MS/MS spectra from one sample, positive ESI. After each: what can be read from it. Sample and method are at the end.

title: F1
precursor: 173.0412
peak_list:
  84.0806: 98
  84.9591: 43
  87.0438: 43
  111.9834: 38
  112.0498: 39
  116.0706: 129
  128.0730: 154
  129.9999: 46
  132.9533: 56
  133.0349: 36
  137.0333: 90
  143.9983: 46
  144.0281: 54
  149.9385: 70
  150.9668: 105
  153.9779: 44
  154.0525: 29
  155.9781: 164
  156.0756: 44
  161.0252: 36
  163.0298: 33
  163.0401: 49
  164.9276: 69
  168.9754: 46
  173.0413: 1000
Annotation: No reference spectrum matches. Formula: undetermined. RT = 0.3 min

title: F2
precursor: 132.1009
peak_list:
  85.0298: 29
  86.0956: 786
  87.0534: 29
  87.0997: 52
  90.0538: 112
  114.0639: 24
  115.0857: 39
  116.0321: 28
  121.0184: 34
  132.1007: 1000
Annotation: [M+H]+ of C6H13NO2; a weak lead is Leucine, CC(C)CC(N)C(=O)O or something close to it. Likely class: Carboxylic acids and derivatives. A better scan would help confirm this. Estimated probability 0.50. RT = 0.3 min.
Peak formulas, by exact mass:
- 86.0956 = C5H12N+ (CH2O2 lost)
- 90.0538 = C3H8NO2+ (C3H6 lost)
- 132.1007 = precursor
Structure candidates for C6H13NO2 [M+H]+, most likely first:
- 50% Leucine, CC(C)CC(N)C(=O)O
- 5% Isoleucine, CCC(C)C(N)C(=O)O
- 45% none of these

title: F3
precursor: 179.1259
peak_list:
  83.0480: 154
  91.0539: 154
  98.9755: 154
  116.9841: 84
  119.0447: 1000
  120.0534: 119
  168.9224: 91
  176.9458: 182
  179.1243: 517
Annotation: Composition C11H16NO+; not identified further. The selected precursor is its M+1 isotope peak. RT = 1.6 min

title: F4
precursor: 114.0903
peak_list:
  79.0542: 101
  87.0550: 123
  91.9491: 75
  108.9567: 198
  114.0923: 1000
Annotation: Composition C6H12NO+; not identified further. A better scan would help confirm this. RT = 1.9 min

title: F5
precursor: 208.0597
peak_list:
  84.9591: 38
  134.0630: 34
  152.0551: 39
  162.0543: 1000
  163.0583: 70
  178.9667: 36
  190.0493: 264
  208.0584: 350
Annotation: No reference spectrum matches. Tentative formulas, best first: C10H10NO4+, score 0.92. Top candidate: [M+H]+ of C10H9NO4. If C10H10NO4+: peaks explained: 190.0493 C10H8NO3+, 162.0543 C9H8NO2+. Precursor loses H2O to 190.0493, CH2O2 to 162.0543. RT = 2.1 min

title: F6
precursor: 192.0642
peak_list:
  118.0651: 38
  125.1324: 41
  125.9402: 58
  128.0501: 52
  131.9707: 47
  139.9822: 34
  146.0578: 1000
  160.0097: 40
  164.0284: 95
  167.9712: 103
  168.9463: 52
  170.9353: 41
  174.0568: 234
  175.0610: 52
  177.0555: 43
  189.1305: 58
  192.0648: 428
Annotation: Composition C10H10NO3+; not identified further. A better scan would help confirm this. RT = 2.3 min

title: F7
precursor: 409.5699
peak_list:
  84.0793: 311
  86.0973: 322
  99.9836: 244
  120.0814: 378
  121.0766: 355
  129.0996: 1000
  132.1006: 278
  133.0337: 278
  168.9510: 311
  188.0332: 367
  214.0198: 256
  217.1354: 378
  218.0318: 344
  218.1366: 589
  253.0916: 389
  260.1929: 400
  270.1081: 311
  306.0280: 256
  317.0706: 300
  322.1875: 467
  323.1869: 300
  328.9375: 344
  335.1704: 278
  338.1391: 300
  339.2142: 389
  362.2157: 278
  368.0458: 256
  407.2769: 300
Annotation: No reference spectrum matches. Formula: undetermined. RT = 2.9 min

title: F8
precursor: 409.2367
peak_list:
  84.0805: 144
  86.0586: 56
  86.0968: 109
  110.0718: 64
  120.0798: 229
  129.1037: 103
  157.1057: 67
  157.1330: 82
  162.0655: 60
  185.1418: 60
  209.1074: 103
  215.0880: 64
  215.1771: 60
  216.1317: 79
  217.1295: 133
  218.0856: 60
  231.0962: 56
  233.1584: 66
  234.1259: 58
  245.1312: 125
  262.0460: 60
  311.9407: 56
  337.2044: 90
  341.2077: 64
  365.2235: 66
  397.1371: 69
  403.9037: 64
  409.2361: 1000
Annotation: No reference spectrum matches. Formula: undetermined. RT = 2.9 min

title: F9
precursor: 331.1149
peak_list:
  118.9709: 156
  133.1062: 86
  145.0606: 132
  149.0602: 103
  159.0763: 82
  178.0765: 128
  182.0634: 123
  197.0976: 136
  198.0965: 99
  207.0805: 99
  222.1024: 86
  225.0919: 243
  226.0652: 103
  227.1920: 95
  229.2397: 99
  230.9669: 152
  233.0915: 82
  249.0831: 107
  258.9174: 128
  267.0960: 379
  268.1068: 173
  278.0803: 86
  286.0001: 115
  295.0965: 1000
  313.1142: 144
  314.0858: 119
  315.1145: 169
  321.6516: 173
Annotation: Ion formula probably C18H19O6+. A better scan would help confirm this. RT = 3.4 min

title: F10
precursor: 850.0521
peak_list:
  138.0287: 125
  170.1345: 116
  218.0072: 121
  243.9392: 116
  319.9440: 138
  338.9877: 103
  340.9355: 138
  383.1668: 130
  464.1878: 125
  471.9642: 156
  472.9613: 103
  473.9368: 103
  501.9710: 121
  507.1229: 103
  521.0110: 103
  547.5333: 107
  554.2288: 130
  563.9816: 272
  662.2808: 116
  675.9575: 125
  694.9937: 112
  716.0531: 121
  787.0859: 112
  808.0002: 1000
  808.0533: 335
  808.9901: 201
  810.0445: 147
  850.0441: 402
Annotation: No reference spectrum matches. Formula: undetermined. Precursor loses C3H6 to 808.0002. RT = 3.7 min

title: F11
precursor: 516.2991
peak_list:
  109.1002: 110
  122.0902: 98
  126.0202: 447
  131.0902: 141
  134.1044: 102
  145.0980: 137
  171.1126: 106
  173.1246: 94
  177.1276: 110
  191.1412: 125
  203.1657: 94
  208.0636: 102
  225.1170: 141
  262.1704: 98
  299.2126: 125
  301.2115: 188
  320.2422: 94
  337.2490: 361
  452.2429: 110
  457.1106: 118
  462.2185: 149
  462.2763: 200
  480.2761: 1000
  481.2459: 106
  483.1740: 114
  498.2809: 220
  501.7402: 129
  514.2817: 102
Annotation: Composition C26H46NO7S+; not identified further. RT = 4.0 min

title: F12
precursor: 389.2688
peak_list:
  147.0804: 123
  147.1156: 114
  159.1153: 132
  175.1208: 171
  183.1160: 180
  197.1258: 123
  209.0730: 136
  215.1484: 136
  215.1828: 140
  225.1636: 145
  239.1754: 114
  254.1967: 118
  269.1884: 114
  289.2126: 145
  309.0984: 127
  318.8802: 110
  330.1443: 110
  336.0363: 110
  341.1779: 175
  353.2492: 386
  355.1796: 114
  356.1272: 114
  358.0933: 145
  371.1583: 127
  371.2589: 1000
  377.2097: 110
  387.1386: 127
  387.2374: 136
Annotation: Likely formula C24H36O4 ([M+H]+, ion C24H37O4+). Much of the strong signal is not assigned to this ion. RT = 4.2 min

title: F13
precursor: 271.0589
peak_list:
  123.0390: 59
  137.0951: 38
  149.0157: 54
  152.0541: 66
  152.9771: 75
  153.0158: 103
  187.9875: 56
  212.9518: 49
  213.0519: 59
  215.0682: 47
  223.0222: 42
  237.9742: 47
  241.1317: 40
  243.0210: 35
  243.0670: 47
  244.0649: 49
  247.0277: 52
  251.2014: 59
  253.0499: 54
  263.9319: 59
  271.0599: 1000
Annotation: Ion formula probably C15H11O5+. RT = 4.3 min

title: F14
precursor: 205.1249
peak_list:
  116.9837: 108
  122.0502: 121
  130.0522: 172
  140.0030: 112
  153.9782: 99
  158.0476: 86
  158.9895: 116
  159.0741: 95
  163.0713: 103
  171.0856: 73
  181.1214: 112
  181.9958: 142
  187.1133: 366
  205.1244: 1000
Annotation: Ion formula probably C10H21O2S+. A better scan would help confirm this. RT = 4.5 min

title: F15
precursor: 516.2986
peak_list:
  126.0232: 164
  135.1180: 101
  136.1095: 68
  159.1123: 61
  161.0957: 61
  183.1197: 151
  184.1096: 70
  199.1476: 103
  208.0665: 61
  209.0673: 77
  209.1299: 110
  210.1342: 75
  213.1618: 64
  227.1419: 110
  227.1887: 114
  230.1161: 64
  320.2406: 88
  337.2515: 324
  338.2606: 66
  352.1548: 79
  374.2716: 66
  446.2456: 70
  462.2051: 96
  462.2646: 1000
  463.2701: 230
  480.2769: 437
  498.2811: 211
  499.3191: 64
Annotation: [M+H]+ of C26H45NO7S; probably Taurocholic acid, CC(CCC(=O)NCCS(=O)(=O)O)C1CCC2C3C(O)CC4CC(O)CCC4(C)C3CC(O)C12C or a near isomer. Likely class: Steroids and steroid derivatives. Estimated probability 0.81. RT = 4.6 min.
Peak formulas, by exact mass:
- 161.0957 = C11H13O+
- 183.1197 = C11H19S+
- 199.1476 = C15H19+
- 210.1342 = C8H20NO5+
- 213.1618 = C16H21+
- 227.1419 = C16H19O+
- 230.1161 = C14H16NO2+
- 337.2515 = C24H33O+ (C2H13NO6S lost)
- 374.2716 = C20H40NO3S+ (C6H6O4 lost)
- 462.2646 = C26H40NO4S+ (3 H2O lost)
- 480.2769 = C26H42NO5S+ (2 H2O lost)
Structure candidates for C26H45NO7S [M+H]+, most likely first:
- 27% Taurocholic acid, CC(CCC(=O)NCCS(=O)(=O)O)C1CCC2C3C(O)CC4CC(O)CCC4(C)C3CC(O)C12C
- 11% CC(CCC(=O)NCCS(=O)(=O)O)C1CCC2C3(O)CCC4CC(O)CCC4(C)C3CC(O)C12C
- 3% CC(CCC(=O)NCCS(=O)(=O)O)C1CCC2C3C(O)CC4CC(O)CCC4(C)C3(O)CCC12C
- 59% none of these

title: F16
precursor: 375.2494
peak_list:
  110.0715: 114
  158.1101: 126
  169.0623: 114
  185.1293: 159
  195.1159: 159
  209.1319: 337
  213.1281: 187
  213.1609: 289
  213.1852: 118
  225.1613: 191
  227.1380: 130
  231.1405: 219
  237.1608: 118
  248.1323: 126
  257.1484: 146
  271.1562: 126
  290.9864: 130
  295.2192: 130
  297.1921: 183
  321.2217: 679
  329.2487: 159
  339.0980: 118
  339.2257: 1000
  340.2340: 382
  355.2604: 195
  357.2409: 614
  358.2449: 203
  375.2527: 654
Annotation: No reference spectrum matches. Formula: undetermined. Precursor loses 2 H2O to 339.2257. RT = 4.6 min

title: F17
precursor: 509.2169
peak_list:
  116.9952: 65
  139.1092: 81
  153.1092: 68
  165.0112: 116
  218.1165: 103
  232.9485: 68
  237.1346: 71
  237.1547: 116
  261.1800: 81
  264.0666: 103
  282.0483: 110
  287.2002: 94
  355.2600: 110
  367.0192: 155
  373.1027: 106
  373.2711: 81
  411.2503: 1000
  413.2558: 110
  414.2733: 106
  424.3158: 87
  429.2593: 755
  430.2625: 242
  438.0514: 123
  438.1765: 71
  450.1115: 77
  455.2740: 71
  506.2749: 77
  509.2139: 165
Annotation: Likely formula C24H38O8S ([M+Na]+, ion C24H38NaO8S+). Likely class: Steroids and steroid derivatives. Estimated probability 0.77. RT = 4.6 min.
Peak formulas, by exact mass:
- 139.1092 = C7H16NaO+
- 261.1800 = C15H26NaO2+
- 287.2002 = C19H27O2+
- 355.2600 = C22H36NaO2+ (C2H2O6S lost)
- 373.2711 = C22H38NaO3+ (C2O5S lost)
- 411.2503 = C24H36NaO4+ (H2O4S lost)
- 429.2593 = C24H38NaO5+ (SO3 lost)
- 509.2139 = precursor

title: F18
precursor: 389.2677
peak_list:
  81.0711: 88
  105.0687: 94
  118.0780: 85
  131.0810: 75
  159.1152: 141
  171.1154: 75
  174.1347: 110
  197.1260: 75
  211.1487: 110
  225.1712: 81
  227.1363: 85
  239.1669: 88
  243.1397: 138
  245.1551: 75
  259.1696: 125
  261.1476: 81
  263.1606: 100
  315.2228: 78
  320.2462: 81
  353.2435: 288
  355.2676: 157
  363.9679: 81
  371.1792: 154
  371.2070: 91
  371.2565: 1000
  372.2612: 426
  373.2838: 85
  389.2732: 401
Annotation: Likely formula C24H36O4 ([M+H]+, ion C24H37O4+). Likely class: Steroids and steroid derivatives. Estimated probability 0.70. RT = 4.7 min.
Peak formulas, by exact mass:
- 105.0687 = C8H9+
- 159.1152 = C12H15+
- 171.1154 = C13H15+
- 211.1487 = C16H19+ (C8H18O4 lost)
- 259.1696 = C17H23O2+ (C7H14O2 lost)
- 261.1476 = C16H21O3+ (C8H16O lost)
- 353.2435 = C24H33O2+ (2 H2O lost)
- 371.2565 = C24H35O3+ (H2O lost)
Structure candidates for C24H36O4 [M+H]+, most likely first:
- 20% 3,12-Diketocholanic acid, CC(CCC(=O)O)C1CCC2C3CCC4CC(=O)CCC4(C)C3CC(=O)C12C
- 3% 3,7-Diketocholanic acid, CC(CCC(=O)O)C1CCC2C3C(=O)CC4CC(=O)CCC4(C)C3CCC12C
- 77% none of these

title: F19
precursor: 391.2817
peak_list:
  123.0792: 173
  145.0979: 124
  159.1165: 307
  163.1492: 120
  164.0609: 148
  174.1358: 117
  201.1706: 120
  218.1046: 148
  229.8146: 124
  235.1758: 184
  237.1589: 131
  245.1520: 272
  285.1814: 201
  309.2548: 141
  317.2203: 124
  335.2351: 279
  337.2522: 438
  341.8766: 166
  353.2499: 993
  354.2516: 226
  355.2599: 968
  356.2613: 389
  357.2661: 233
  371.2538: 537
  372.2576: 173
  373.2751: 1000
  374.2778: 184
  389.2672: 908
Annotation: Composition C24H39O4+; not identified further. RT = 5.1 min

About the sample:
Acquired on: maXis
Run type: pooled QC
Project: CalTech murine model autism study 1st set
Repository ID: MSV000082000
